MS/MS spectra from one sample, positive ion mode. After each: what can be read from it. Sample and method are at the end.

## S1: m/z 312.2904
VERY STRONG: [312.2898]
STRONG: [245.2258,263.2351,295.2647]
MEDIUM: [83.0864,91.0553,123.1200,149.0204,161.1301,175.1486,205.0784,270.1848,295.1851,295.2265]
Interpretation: Tentative composition C19H38NO2+. A better scan would help confirm this. RT = 4.1 min

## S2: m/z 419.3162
VERY STRONG: [149.0229,419.3202]
MEDIUM: [57.0714,71.0868,85.1007,127.1479,167.0384,275.1651,293.1757,384.3240,402.3468]
WEAK: [153.0540,383.3376,401.3444]
Interpretation: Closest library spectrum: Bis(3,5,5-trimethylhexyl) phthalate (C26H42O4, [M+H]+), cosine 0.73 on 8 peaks; too weak to name it. Tentative formulas, best first: C26H43O4+, score 0.70. The first would be C26H42O4 as [M+H]+. Assuming C26H43O4+: fragments: 293.1757 C17H25O4+, 275.1651 C17H23O3+, 153.0540 C8H9O3+, 149.0229 C8H5O3+, 127.1479 C9H19+, 85.1007 C6H13+. RT = 4.1 min

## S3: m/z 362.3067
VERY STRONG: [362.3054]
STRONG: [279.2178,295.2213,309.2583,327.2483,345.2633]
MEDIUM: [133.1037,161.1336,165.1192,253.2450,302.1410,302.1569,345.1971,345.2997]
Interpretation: Tentative composition C23H40NO2+. A better scan would help confirm this. RT = 4.1 min

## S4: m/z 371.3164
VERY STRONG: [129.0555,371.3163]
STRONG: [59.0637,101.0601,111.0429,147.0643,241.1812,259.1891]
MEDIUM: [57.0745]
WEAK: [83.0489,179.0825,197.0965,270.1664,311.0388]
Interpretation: Tentatively Di(2-ethylhexyl) adipate, CCCCC(CC)COC(=O)CCCCC(=O)OCC(CC)CCCC (C22H42O4, [M+H]+). RT = 4.1 min.
Structure candidates for C22H42O4 [M+H]+, most likely first: 57% Di(2-ethylhexyl) adipate, CCCCC(CC)COC(=O)CCCCC(=O)OCC(CC)CCCC; 12% Dioctyl adipate, CCCCCCCCOC(=O)CCCCC(=O)OCCCCCCCC; 4% bis(6-methylheptyl) hexanedioate, CC(C)CCCCCOC(=O)CCCCC(=O)OCCCCCC(C)C; 27% something else
Fragment ions: 83.0489 = C5H7O+; 101.0601 = C5H9O2+; 129.0555 = C6H9O3+; 147.0643 = C6H11O4+; 241.1812 = C14H25O3+ (C8H18O lost); 259.1891 = C14H27O4+ (C8H16 lost); 371.3163 = C22H43O4+ (precursor)

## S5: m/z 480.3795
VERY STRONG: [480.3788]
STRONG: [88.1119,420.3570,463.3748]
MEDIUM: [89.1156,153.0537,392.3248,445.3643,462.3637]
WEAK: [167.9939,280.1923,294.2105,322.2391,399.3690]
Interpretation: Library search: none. Tentative formulas, best first: C27H50N3O4+, score 0.15. Neutral losses: C2H4O2 to 420.3570. Small ions: 88.1119 C5H14N+. RT = 4.2 min

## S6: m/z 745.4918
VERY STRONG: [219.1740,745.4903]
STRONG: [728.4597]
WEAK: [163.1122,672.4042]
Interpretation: Tentatively CC(C)(C)c1cc(Cn2c(=O)n(Cc3cc(C(C)(C)C)c(O)c(C(C)(C)C)c3)c(=O)n(Cc3cc(C(C)(C)C)c(O)c(C(C)(C)C)c3)c2=O)ccc1O (C44H61N3O6, [M+NH4]+). RT = 4.2 min.
Structure candidates for C44H61N3O6 [M+NH4]+, most likely first: 67% CC(C)(C)c1cc(Cn2c(=O)n(Cc3cc(C(C)(C)C)c(O)c(C(C)(C)C)c3)c(=O)n(Cc3cc(C(C)(C)C)c(O)c(C(C)(C)C)c3)c2=O)ccc1O; 33% something else
Fragment ions: 163.1122 = C11H15O+; 219.1740 = C15H23O+; 728.4597 = C44H62N3O6+ (NH3 lost); 745.4903 = C44H65N4O6+ (precursor)

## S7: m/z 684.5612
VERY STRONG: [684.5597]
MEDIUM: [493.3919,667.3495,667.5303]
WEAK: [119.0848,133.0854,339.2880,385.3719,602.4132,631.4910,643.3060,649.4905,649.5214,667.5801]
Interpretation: Tentative composition C36H78NO10+. A better scan would help confirm this. RT = 4.2 min

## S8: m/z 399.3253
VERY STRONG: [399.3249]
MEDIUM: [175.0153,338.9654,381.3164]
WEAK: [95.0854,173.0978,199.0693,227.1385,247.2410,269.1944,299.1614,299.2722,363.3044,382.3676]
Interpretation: The ion is C27H43O2+. RT = 4.2 min

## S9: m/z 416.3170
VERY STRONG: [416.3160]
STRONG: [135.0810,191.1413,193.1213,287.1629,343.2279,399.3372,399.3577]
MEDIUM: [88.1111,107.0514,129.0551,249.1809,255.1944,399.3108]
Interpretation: Tentative composition C26H42NO3+. A better scan would help confirm this. RT = 4.3 min.
Fragment ions: 129.0551 = C6H9O3+; 135.0810 = C9H11O+; 193.1213 = C12H17O2+; 255.1944 = C15H27O3+ (C11H15N lost); 287.1629 = C18H23O3+ (C8H19N lost); 343.2279 = C22H31O3+ (C4H11N lost); 399.3108 = C26H41NO2+•; 416.3160 = C26H42NO3+ (precursor)

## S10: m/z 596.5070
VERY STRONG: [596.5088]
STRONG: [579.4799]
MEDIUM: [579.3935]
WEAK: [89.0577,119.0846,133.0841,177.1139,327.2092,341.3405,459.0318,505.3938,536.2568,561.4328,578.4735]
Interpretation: Ion C32H70NO8+, likely [M+NH4]+ of C32H66O8; structure open. A better scan would help confirm this. RT = 4.3 min.
Structure candidates for C32H66O8 [M+NH4]+, most likely first: 45% CCCCCCCCCCCCCCCCCCOCCOCCOCCOCCOCCOCCOCCO; 55% something else
Fragment ions: 579.4799 = C32H67O8+ (NH3 lost); 596.5088 = C32H70NO8+ (precursor)

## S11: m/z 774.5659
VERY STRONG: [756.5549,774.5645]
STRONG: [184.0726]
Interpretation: A weak lead: PC 34:2;O, C42H80NO9P, [M+H]+. A better scan would help confirm this. RT = 4.3 min.
Fragment ions: 184.0726 = C5H15NO4P+; 756.5549 = C42H79NO8P+ (H2O lost); 774.5645 = C42H81NO9P+ (precursor)

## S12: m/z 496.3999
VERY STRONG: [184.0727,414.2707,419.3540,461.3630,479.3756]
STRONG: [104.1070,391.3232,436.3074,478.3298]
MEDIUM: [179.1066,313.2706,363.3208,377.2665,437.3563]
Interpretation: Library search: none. No formula scored well. Neutral losses: NH3 to 479.3756, H2O + NH3 to 461.3630. Small ions: 104.1070 C5H14NO+. RT = 4.4 min

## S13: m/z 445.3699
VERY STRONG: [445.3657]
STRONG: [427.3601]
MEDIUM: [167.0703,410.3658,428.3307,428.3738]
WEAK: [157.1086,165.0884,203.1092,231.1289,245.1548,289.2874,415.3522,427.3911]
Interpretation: Tentative composition C29H49O3+. A better scan would help confirm this. RT = 4.4 min

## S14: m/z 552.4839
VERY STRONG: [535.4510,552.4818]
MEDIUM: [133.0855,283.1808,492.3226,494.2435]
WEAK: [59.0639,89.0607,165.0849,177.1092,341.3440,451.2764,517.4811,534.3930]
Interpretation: Tentative composition C30H66NO7+. A better scan would help confirm this. RT = 4.4 min

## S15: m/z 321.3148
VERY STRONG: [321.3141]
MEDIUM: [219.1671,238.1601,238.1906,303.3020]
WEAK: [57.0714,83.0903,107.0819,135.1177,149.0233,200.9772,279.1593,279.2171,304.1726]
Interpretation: Tentative composition C22H41O+. A better scan would help confirm this. RT = 4.5 min

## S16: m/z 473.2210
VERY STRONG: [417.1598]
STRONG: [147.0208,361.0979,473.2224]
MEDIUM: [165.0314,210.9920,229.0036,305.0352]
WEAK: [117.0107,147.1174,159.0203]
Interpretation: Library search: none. Tentative formulas, best first: C23H39O6P2+, score 0.25. Neutral losses: C4H8 to 417.1598. RT = 4.5 min

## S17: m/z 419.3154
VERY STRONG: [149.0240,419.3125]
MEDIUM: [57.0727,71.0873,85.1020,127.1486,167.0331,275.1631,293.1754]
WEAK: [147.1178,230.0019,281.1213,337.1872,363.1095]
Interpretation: [M+H]+ of C26H42O4; probably Diisononyl phthalate, CC(C)CCCCCCOC(=O)c1ccccc1C(=O)OCCCCCCC(C)C or a near isomer. RT = 4.6 min.
Structure candidates for C26H42O4 [M+H]+, most likely first: 75% Diisononyl phthalate, CC(C)CCCCCCOC(=O)c1ccccc1C(=O)OCCCCCCC(C)C; 8% Bis(3,5,5-trimethylhexyl) phthalate, CC(CCOC(=O)c1ccccc1C(=O)OCCC(C)CC(C)(C)C)CC(C)(C)C; 17% something else
Fragment ions: 85.1020 = C6H13+; 127.1486 = C9H19+; 147.1178 = C11H15+; 149.0240 = C8H5O3+; 167.0331 = C8H7O4+; 275.1631 = C17H23O3+ (C9H20O lost); 293.1754 = C17H25O4+ (C9H18 lost); 419.3125 = C26H43O4+ (precursor)

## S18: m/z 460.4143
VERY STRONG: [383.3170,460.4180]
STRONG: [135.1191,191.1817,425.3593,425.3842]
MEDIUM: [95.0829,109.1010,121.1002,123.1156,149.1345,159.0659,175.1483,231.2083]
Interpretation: Tentative composition C30H54NO2+. A better scan would help confirm this. RT = 4.6 min

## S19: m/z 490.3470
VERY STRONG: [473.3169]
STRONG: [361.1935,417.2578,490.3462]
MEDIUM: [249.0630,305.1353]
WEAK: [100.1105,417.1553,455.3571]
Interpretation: Tentative composition C29H49NO3P+. RT = 4.6 min.
Structure candidates for C29H45O3P [M+NH4]+, most likely first: 30% bis(2,4-ditert-butylphenyl) methyl phosphite, COP(Oc1ccc(C(C)(C)C)cc1C(C)(C)C)Oc1ccc(C(C)(C)C)cc1C(C)(C)C; 11% CC(C)(C)c1ccc(OP(C)(=O)Oc2ccc(C(C)(C)C)cc2C(C)(C)C)c(C(C)(C)C)c1; 59% something else
Fragment ions: 361.1935 = C21H30O3P+ (C8H19N lost); 417.2578 = C25H38O3P+ (C4H11N lost); 473.3169 = C29H46O3P+ (NH3 lost); 490.3462 = C29H49NO3P+ (precursor)

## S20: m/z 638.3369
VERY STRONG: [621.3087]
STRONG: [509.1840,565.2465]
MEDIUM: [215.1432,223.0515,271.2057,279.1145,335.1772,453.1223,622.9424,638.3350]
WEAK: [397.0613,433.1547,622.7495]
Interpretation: Tentative composition C33H54NO7P2+. RT = 4.6 min.
Structure candidates for C33H50O7P2 [M+NH4]+, most likely first: 39% CC(C)(C)c1ccc(OP2OCC3(CO2)COP(=O)(Oc2ccc(C(C)(C)C)cc2C(C)(C)C)OC3)c(C(C)(C)C)c1; 61% something else
Fragment ions: 215.1432 = C15H19O+; 223.0515 = C11H12O3P+; 271.2057 = C19H27O+; 279.1145 = C15H20O3P+; 335.1772 = C19H28O3P+; 453.1223 = C21H27O7P2+ (C12H27N lost); 509.1840 = C25H35O7P2+ (C8H19N lost); 565.2465 = C29H43O7P2+ (C4H11N lost); 621.3087 = C33H51O7P2+ (NH3 lost); 638.3350 = C33H54NO7P2+ (precursor)

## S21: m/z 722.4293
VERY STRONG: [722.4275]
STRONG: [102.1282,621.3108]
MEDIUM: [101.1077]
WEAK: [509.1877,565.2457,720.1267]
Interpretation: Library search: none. No formula scored well. Small ions: 102.1282 C6H16N+, 101.1077 C5H13N2+. RT = 4.6 min

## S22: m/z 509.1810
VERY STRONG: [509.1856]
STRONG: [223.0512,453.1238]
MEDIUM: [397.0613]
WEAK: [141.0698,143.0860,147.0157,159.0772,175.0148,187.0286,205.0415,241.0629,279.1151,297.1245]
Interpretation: Likely metal adduct ion. RT = 4.7 min

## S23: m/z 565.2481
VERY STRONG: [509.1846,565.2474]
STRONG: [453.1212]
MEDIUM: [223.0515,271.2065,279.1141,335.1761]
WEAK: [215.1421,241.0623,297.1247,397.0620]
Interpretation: Tentative composition C29H43O7P2+. RT = 4.7 min.
Fragment ions: 223.0515 = C11H12O3P+; 271.2065 = C19H27O+; 279.1141 = C15H20O3P+; 397.0620 = C17H19O7P2+ (C12H24 lost); 453.1212 = C21H27O7P2+ (C8H16 lost); 509.1846 = C25H35O7P2+ (C4H8 lost); 565.2474 = C29H43O7P2+ (precursor)

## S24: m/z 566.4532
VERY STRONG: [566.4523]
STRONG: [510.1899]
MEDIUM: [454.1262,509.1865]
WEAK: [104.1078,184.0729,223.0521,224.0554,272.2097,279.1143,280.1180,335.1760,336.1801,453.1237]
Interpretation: Tentative composition C30H65NO6P+. RT = 4.8 min

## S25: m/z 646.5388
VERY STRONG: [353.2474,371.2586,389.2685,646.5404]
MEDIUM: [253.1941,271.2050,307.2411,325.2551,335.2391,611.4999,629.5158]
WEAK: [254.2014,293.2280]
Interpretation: Tentative composition C40H72NO5+. RT = 4.8 min.
Fragment ions: 253.1941 = C19H25+; 271.2050 = C19H27O+; 307.2411 = C23H31+; 353.2474 = C24H33O2+; 389.2685 = C24H37O4+; 611.4999 = C40H67O4+ (H2O + NH3 lost); 629.5158 = C40H69O5+ (NH3 lost); 646.5404 = C40H72NO5+ (precursor)

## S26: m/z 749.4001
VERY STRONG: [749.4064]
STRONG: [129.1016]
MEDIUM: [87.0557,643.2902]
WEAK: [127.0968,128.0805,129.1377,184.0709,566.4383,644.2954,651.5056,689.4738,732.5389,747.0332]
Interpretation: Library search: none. No formula scored well. Small ions: 129.1377 C7H17N2+, 87.0557 C3H7N2O+. RT = 4.8 min

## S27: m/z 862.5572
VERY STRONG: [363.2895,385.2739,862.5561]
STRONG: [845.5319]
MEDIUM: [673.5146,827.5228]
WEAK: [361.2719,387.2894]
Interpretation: Tentative composition C48H81NO10P+. RT = 4.8 min.
Fragment ions: 363.2895 = C23H39O3+; 385.2739 = C25H37O3+; 827.5228 = C48H76O9P+ (H2O + NH3 lost); 845.5319 = C48H78O10P+ (NH3 lost); 862.5561 = C48H81NO10P+ (precursor)

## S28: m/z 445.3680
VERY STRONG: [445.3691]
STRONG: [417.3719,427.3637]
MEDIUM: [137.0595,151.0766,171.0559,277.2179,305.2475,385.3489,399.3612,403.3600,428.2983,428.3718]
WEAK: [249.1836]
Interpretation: Tentative composition C29H49O3+. Another ion of the same compound would help confirm this. RT = 4.9 min

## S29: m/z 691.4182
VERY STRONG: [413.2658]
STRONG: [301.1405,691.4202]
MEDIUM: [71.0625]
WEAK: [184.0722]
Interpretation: Tentative composition C40H60NaO8+. A better scan would help confirm this. RT = 4.9 min.
Fragment ions: 301.1405 = C16H22NaO4+; 413.2658 = C24H38NaO4+; 691.4202 = C40H60NaO8+ (precursor)

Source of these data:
Organism: Mus musculus
This injection: material: liver; method: QTOF positive mode; genotype: wild type; medium: high fat diet for 10 weeks
Project: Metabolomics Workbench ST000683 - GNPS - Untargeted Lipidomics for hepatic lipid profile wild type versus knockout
